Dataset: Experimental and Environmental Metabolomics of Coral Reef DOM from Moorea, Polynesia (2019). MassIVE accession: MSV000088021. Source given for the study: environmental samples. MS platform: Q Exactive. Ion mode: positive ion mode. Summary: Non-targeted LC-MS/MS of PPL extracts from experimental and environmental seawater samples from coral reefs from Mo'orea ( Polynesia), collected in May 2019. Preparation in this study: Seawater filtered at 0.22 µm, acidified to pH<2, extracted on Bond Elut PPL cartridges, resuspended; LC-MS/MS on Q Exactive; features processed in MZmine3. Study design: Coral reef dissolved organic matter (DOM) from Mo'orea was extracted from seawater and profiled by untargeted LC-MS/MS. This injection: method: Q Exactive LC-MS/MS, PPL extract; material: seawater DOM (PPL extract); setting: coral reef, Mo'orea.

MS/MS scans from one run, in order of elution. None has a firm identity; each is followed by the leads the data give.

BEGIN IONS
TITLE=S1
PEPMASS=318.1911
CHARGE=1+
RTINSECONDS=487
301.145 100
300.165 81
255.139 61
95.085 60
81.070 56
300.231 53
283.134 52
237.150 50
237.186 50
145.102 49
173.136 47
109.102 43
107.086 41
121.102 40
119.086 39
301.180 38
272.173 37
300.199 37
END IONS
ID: The ion is C15H28NO6+. A better scan would help confirm this.

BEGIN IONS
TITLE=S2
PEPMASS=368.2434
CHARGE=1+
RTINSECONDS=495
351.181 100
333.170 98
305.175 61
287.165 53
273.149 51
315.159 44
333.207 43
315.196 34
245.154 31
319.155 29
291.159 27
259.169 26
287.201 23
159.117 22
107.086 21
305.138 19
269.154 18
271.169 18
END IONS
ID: Likely formula C20H30O5 ([M+NH4]+, ion C20H34NO5+).
Peak formulas, by exact mass: 107.086: C8H11+ | 159.117: C12H15+ | 259.169: C17H23O2+ | 269.154: C18H21O2+ loss of C2H13NO3 | 271.169: C18H23O2+ loss of C2H11NO3 | 273.149: C17H21O3+ loss of C3H13NO2 | 287.165: C18H23O3+ loss of C2H11NO2 | 287.201: C19H27O2+ loss of CH7NO3 | 291.159: C17H23O4+ loss of C3H11NO | 305.175: C18H25O4+ loss of C2H9NO | 315.196: C20H27O3+ loss of 2 H2O + NH3 | 333.207: C20H29O4+ loss of H2O + NH3

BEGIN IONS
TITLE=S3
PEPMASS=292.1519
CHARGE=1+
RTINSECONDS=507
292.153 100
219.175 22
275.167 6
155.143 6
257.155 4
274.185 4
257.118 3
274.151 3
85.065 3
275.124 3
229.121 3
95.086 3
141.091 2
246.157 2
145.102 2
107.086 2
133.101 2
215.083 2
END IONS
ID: The ion is C14H23NNaO4+. This ion alone may not settle the call.

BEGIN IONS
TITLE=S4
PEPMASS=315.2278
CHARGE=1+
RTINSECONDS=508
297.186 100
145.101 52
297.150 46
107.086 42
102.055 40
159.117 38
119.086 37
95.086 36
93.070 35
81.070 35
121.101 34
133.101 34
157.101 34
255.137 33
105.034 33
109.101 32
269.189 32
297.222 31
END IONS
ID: Likely formula C16H30N2O4 ([M+H]+, ion C16H31N2O4+). A better scan would help confirm this.
Peak formulas, by exact mass: 81.070: C6H9+ | 93.070: C7H9+ | 95.086: C7H11+ | 102.055: C4H8NO2+ | 105.034: C7H5O+ | 107.086: C8H11+ | 109.101: C8H13+ | 119.086: C9H11+ | 121.101: C9H13+ | 133.101: C10H13+ | 145.101: C11H13+ | 157.101: C12H13+ | 159.117: C12H15+
Structure candidates for C16H30N2O4 [M+H]+, most likely first: 5-amino-5-oxo-2-(undecanoylamino)pentanoic acid, CCCCCCCCCCC(=O)NC(CCC(N)=O)C(=O)O: 0.38 | none of these: 0.62

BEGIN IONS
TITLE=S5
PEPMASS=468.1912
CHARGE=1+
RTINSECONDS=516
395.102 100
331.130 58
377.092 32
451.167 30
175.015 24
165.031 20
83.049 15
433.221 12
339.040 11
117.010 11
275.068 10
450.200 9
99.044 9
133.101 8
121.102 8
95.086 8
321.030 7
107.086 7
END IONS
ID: By mass alone: 133.101 C10H13+, 121.102 C9H13+, 107.086 C8H11+, 99.044 C5H7O2+, 83.049 C5H7O+. No formula scored well. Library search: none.

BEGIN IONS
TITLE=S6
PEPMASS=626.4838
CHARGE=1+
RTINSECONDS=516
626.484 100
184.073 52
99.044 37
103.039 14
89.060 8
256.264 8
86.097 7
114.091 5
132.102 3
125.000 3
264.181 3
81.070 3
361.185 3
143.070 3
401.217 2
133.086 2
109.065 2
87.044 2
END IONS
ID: By mass alone: 132.102 C6H14NO2+, 114.091 C6H12NO+, 103.039 C4H7O3+, 99.044 C5H7O2+, 89.060 C4H9O2+, 86.097 C5H12N+, 81.070 C6H9+. Possible markers: 89.060 (polyethylene glycol unit). No formula scored well. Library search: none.

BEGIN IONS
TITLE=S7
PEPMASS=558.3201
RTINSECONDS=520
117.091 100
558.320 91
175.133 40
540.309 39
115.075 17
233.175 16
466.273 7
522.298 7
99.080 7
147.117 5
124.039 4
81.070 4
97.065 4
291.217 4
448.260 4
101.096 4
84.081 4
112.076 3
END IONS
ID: Neutral losses: H2O to 540.309. Candidate ion formulas, none certain: C28H49NO8P+ (score 0.56, explains 100%). If right, neutral C28H48NO8P, [M+H]+. Under C28H49NO8P+: assigned ions: 540.309 C28H47NO7P+, 522.298 C28H45NO6P+, 466.273 C25H41NO5P+, 233.175 C12H25O4+, 175.133 C9H19O3+, 147.117 C11H15+, 124.039 C6H6NO2+, 117.091 C6H13O2+, 115.075 C6H11O2+, 99.080 C6H11O+, 81.070 C6H9+. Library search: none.

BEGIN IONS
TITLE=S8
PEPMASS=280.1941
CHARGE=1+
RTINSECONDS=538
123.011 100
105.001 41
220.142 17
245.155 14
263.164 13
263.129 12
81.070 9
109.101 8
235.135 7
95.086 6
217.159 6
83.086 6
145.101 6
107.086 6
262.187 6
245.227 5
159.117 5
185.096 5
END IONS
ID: Likely formula C13H26O3S ([M+NH4]+, ion C13H30NO3S+).
Peak formulas, by exact mass: 81.070: C6H9+ | 83.086: C6H11+ | 95.086: C7H11+ | 105.001: C3H5O2S+ | 107.086: C8H11+ | 109.101: C8H13+ | 123.011: C3H7O3S+ | 145.101: C11H13+
